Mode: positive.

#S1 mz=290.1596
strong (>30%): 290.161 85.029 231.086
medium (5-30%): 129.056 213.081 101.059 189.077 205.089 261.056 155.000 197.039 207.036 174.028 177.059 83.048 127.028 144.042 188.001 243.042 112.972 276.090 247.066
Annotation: Neutral losses: C3H9N to 231.086. Low-mass fragments fit 101.059 C5H9O2+. No formula scored well. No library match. RT 2.0 min.

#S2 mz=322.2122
strong (>30%): 322.212 [C17H28N3O3+ (precursor)] 143.118 [C7H15N2O+]
medium (5-30%): 173.127 [C8H17N2O2+] 320.199 98.085
weak (<5%): 159.110 97.075 [C5H9N2+] 158.106 319.186 175.142 177.053 196.953 170.114 171.110 174.123 [C7H16N3O2+] 187.039 214.032 158.799 318.181 132.992 155.078 170.057
Annotation: [M+H]+ of C17H27N3O3; best candidate, uncertain: O-Desarylranolazine, Cc1cccc(C)c1NC(=O)CN1CCN(CC(O)CO)CC1. RT 2.2 min.
Possible structures for C17H27N3O3 [M+H]+ (probability): O-Desarylranolazine, Cc1cccc(C)c1NC(=O)CN1CCN(CC(O)CO)CC1 (0.51); other (0.49)

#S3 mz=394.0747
strong (>30%): 218.042 [C9H9NNaO4+] 394.076 [C15H17NNaO10+ (precursor)]
medium (5-30%): 181.071 259.075 334.111 236.054 [C11H10NO5+] 166.935 182.977 [C3H3O9+] 239.125 179.067 [C8H12NaO3+] 195.076 179.012 201.932 234.060 [C8H12NO7+] 279.076 293.889 216.975 217.088 200.034 [C11H6NO3+] 265.121 276.258 374.678
Annotation: Best ion formula, uncertain: C15H17NNaO10+. Another ion of the same compound would help confirm this. RT 2.2 min.

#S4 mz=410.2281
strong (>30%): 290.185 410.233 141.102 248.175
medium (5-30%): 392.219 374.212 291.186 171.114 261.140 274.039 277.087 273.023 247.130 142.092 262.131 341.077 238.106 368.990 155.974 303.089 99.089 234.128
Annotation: Neutral losses: C6H10O5 to 248.175. Low-mass fragments fit 141.102 C7H13N2O+. No formula scored well. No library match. RT 2.3 min.

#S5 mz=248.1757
strong (>30%): 248.176 [C14H22N3O+ (precursor)] 99.092 [C5H11N2+]
weak (<5%): 100.092
Annotation: Best ion formula, uncertain: C14H22N3O+. Class: Carboxylic acids and derivatives. RT 2.3 min.
Possible structures for C14H21N3O [M+H]+ (probability): N-(2,6-dimethylphenyl)-2-piperazin-1-ylacetamide, Cc1cccc(C)c1NC(=O)CN1CCNCC1 (0.41); other (0.59)

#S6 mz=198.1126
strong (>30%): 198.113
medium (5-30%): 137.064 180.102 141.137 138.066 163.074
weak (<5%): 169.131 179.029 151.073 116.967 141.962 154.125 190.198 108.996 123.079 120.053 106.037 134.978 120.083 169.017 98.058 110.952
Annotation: Neutral losses: H2O to 180.102, H2O + NH3 to 163.074. Low-mass fragments fit 138.066 C6H8N3O+. No formula scored well. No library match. RT 2.4 min.

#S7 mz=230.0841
strong (>30%): 230.085 [C10H16NO3S+ (precursor)] 151.099 [C9H13NO+•] 136.076 [C8H10NO+]
medium (5-30%): 152.103 150.093
weak (<5%): 121.085 [C5H13O3+] 122.097 181.955 120.079 81.034 90.884 109.066 108.084 171.103 201.099 152.069 135.116 151.072
Annotation: Ion C10H16NO3S+, likely [M+H]+ of C10H15NO3S; structure open. A better scan would help confirm this. RT 2.5 min.

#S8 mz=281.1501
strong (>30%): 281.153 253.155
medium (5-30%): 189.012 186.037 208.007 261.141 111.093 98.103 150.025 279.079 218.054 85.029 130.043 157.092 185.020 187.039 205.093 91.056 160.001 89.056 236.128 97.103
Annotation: Neutral losses: CO to 253.155, CH3NO to 236.128. No formula scored well. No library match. RT 2.5 min.

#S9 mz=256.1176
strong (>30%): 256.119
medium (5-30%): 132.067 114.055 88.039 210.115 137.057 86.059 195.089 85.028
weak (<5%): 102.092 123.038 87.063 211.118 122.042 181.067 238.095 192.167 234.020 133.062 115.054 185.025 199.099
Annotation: Low-mass fragments fit 88.039 C3H6NO2+, 85.028 C4H5O2+. No formula scored well. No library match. RT 2.5 min.

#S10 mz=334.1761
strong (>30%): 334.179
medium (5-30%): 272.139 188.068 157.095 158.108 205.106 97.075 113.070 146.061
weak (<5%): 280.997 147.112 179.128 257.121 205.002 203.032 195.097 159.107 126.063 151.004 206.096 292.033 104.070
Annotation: Low-mass fragments fit 113.070 C5H9N2O+, 104.070 C4H10NO2+. No formula scored well. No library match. RT 2.6 min.

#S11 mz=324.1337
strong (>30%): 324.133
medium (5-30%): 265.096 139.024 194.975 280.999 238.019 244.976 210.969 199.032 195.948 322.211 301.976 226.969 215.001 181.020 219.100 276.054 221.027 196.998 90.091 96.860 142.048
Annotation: Best ion formula, uncertain: C18H18N3O3+. A better scan would help confirm this. RT 2.6 min.

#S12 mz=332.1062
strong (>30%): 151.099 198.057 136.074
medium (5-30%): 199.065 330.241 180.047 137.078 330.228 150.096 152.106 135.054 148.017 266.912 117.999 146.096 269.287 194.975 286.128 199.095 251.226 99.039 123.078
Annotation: Best ion formula, uncertain: C16H18N3O3S+. RT 2.8 min.

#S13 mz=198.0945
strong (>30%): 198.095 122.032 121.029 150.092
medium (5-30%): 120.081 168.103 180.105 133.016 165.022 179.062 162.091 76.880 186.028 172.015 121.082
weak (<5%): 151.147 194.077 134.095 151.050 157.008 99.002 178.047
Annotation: Neutral losses: CH4S to 150.092. No formula scored well. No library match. RT 2.8 min.

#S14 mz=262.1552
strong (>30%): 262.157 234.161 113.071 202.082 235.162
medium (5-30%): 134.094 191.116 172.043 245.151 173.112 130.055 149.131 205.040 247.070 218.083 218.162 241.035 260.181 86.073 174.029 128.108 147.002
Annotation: Neutral losses: CO to 234.161. Low-mass fragments fit 113.071 C5H9N2O+. No formula scored well. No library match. RT 2.8 min.

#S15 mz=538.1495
strong (>30%): 390.083 507.494 166.087 [C9H12NO2+] 196.040 151.099 [C9H13NO+•] 179.030 [C4H7N2O6+] 360.127 [C15H22NO9+]
medium (5-30%): 498.489 373.077 136.073 167.087 120.080 [C8H10N+] 529.953 390.042 [C21H12NO5S+] 365.236 214.042 [C11H8N3S+] 471.008 344.126 [C19H20O6+•] 182.081 [C9H12NO3+] 395.457 438.514 463.164
Annotation: [M+H]+ of C23H27N3O10S; a weak lead is COc1ccc2nc(S(=O)Cc3ncc(COC4OC(C(=O)O)C(O)C(O)C4O)c(OC)c3C)[nH]c2c1 or something close to it. A better scan would help confirm this. RT 3.0 min.
Possible structures for C23H27N3O10S [M+H]+ (probability): COc1ccc2nc(S(=O)Cc3ncc(COC4OC(C(=O)O)C(O)C(O)C4O)c(OC)c3C)[nH]c2c1 (0.37); other (0.63)

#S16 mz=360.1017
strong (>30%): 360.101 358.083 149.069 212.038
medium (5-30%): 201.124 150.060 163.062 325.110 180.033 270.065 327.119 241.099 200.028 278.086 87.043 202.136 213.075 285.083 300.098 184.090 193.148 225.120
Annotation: Ion formula C17H18N3O4S+; adduct and structure open. A better scan would help confirm this. RT 3.1 min.

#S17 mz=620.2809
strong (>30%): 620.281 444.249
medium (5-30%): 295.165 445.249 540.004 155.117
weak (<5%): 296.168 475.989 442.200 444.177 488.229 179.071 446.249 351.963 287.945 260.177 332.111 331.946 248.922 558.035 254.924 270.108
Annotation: Neutral losses: C6H8O6 to 444.249. Low-mass fragments fit 155.117 C8H15N2O+. No formula scored well. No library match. RT 3.1 min.

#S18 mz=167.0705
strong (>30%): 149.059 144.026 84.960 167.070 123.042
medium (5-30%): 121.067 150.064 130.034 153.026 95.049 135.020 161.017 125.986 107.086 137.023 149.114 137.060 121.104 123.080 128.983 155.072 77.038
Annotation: Best ion formula, uncertain: C9H11O3+. Much of the strong signal is not assigned to this ion. RT 3.1 min.

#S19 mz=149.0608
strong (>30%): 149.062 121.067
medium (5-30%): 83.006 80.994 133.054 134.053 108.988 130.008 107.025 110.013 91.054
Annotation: Neutral losses: CO to 121.067. Low-mass fragments fit 91.054 C7H7+. No formula scored well. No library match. RT 3.1 min.

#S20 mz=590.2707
strong (>30%): 414.239 [C25H34O5+•] 590.270 [C29H40N3O10+ (precursor)]
medium (5-30%): 265.154 [C14H21N2O3+] 415.242 412.224 [C25H32O5+•] 266.157 416.245
weak (<5%): 413.228 155.116 588.249 263.138
Annotation: [M+H]+ of C29H39N3O10; a weak lead is Cc1cccc(C)c1NC(=O)CN1CCN(CC(O)COc2ccccc2OC2OC(C(=O)O)C(O)C(O)C2O)CC1 or something close to it. RT 3.2 min.
Possible structures for C29H39N3O10 [M+H]+ (probability): Cc1cccc(C)c1NC(=O)CN1CCN(CC(O)COc2ccccc2OC2OC(C(=O)O)C(O)C(O)C2O)CC1 (0.60); Cc1cccc(C)c1NC(=O)CN1CCN(CC(COc2ccccc2O)OC2OC(C(=O)O)C(O)C(O)C2O)CC1 (in silico) (0.03); other (0.37)

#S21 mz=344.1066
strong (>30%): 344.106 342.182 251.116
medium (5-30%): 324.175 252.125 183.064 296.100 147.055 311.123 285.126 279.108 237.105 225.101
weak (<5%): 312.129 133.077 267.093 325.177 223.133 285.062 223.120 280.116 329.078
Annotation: Best ion formula, uncertain: C17H18N3O3S+. A better scan would help confirm this. RT 3.2 min.

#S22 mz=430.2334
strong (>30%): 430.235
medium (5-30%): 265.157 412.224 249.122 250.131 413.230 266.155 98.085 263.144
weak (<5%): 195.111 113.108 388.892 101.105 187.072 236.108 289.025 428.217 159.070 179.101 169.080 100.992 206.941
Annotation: Low-mass fragments fit 113.108 C6H13N2+. No formula scored well. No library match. RT 3.2 min.

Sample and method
Sample origin: Homo sapiens
Instrument: maXis 4G
Preparation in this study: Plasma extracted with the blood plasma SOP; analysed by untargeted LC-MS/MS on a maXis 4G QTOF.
Material: blood plasma
Clinical group: healthy
Title: Nobel twin study blood plasma
Accession: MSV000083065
